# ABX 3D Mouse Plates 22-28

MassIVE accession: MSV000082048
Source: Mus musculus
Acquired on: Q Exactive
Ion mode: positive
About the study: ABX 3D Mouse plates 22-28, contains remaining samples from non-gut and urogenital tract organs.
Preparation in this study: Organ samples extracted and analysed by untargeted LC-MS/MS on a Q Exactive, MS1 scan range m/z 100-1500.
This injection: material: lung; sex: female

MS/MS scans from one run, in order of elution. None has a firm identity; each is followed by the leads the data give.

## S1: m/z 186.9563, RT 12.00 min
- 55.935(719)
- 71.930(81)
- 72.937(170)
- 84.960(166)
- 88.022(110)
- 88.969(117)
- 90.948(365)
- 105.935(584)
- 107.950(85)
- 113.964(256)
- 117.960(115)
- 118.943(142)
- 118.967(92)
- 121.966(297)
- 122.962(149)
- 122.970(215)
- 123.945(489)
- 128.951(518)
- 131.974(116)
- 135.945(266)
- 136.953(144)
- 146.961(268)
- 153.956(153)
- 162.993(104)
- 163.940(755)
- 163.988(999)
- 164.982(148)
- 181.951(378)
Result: Reads as inorganic or metal-containing ion. Estimated probability 0.80.

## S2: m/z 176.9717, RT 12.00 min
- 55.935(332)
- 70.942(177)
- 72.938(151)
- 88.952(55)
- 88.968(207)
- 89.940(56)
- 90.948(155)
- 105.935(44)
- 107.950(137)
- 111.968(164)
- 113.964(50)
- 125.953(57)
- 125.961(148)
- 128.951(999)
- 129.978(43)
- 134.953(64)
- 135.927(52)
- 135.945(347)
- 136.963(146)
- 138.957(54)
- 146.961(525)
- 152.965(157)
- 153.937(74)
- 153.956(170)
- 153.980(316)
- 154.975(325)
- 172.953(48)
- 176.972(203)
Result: Reads as inorganic or metal-containing ion. Estimated probability 0.80.

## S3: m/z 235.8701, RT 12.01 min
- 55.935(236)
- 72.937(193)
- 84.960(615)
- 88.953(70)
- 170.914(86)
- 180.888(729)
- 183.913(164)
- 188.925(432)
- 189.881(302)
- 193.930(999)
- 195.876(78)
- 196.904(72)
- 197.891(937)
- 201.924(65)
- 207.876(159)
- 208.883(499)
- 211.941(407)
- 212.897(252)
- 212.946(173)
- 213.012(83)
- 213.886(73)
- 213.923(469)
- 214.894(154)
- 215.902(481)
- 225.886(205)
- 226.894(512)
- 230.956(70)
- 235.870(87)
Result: Reads as inorganic or metal-containing ion. Estimated probability 0.80.
